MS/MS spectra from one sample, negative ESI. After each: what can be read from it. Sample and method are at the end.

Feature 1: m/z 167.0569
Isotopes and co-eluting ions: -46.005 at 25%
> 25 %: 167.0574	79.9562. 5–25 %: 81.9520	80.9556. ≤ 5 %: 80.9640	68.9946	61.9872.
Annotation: Likely inorganic or metal-containing ion. (p = 0.80). RT = 0.6 min CE 35.

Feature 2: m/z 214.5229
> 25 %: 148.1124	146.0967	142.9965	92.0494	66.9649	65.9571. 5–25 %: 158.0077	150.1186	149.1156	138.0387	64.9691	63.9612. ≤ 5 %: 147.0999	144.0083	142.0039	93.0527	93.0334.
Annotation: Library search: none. No formula scored well. The spectrum may be mixed. RT = 0.8 min CE 35.

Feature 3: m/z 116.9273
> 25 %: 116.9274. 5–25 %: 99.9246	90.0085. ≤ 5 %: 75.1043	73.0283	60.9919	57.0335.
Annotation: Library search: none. No formula scored well. RT = 1.4 min CE 35.

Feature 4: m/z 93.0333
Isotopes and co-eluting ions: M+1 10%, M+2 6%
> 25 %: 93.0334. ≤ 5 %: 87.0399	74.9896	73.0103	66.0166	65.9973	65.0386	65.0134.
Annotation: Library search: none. No formula scored well. Precursor loses CO to 65.0386. By mass alone: 65.0386 C5H5-. RT = 1.6 min CE 35.

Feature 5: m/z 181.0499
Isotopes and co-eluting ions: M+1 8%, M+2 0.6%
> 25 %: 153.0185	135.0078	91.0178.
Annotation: Tentative composition C8H6N4Na-. This ion alone may not settle the call. RT = 1.7 min CE 35.

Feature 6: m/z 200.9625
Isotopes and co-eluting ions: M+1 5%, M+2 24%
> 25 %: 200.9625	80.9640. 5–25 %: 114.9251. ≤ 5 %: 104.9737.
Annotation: Likely inorganic or metal-containing ion. (p = 0.80). RT = 1.8 min CE 35.

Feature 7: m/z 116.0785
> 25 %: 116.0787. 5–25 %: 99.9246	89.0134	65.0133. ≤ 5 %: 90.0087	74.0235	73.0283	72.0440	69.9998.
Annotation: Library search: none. No formula scored well. RT = 2.0 min CE 35.

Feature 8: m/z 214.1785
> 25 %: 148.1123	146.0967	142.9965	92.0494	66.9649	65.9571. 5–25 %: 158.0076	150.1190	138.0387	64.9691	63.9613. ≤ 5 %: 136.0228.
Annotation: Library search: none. No formula scored well. The spectrum may be mixed. RT = 2.0 min CE 35.

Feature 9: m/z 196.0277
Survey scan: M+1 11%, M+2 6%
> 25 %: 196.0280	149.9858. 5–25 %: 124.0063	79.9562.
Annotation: Likely inorganic or metal-containing ion. (p = 0.80). RT = 2.1 min CE 35.

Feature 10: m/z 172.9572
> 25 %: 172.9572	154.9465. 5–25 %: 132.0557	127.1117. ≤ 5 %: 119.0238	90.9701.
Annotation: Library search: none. No formula scored well. RT = 2.2 min CE 35.

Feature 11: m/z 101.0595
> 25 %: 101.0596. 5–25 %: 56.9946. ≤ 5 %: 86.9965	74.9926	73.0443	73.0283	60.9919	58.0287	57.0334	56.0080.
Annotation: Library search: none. No formula scored well. By mass alone: 73.0283 C3H5O2-, 58.0287 C2H4NO-, 57.0334 C3H5O-. The spectrum may be mixed. RT = 2.3 min CE 35.

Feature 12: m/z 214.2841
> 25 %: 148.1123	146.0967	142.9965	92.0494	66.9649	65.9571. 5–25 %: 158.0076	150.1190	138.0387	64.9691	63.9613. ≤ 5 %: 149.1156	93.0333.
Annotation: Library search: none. No formula scored well. RT = 2.3 min CE 35.

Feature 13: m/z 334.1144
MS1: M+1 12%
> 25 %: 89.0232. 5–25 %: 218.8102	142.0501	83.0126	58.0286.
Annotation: C13H20NO9-; most likely C13H21NO9 as [M-H]-. No structure assigned. (p = 0.82). RT = 2.4 min CE 35.
Possible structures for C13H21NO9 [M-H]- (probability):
CC(=O)NC1C(OC(C)=O)OC(CO)C(O)C1OC(C)C(=O)O (0.07)
CC(=O)N(C(C)=O)C1C(O)OC(CO)C(O)C1OC(C)C(=O)O (0.04)
CC(=O)NC1C(O)OC(COC(C)=O)C(O)C1OC(C)C(=O)O (in silico) (0.04)
something else (0.85)
Fragment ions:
m/z 142.0501 C6H8NO3-
m/z 89.0232 C3H5O3-
m/z 83.0126 C4H3O2-
m/z 58.0286 C2H4NO-

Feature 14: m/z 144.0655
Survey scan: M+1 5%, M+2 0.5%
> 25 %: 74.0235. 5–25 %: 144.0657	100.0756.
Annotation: Tentative composition C6H10NO3-. (p = 0.72). RT = 2.6 min CE 35.
Possible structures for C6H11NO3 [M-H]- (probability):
N-Isobutyrylglycine, CC(C)C(=O)NCC(=O)O (0.14)
N-butyrylglycine, CCCC(=O)NCC(=O)O (0.07)
something else (0.79)
Fragment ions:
m/z 144.0657 precursor
m/z 100.0756 C5H10NO-
m/z 74.0235 C2H4NO2-

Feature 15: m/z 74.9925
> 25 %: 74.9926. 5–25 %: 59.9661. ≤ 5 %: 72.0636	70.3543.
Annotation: Likely inorganic or metal-containing ion. A better scan would help confirm this. (p = 0.78) The spectrum may be mixed. RT = 2.6 min CE 35.

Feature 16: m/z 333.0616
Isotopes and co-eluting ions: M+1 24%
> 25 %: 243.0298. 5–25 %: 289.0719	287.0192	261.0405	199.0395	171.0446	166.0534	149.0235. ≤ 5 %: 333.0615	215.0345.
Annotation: C16H13O8-; most likely C16H14O8 as [M-H]-. No structure assigned. RT = 2.7 min CE 35.

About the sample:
Acquired on: Q Exactive
Material: standard mix of compounds in water
Run type: standard
Method: HILIC negative mode DDA
Sample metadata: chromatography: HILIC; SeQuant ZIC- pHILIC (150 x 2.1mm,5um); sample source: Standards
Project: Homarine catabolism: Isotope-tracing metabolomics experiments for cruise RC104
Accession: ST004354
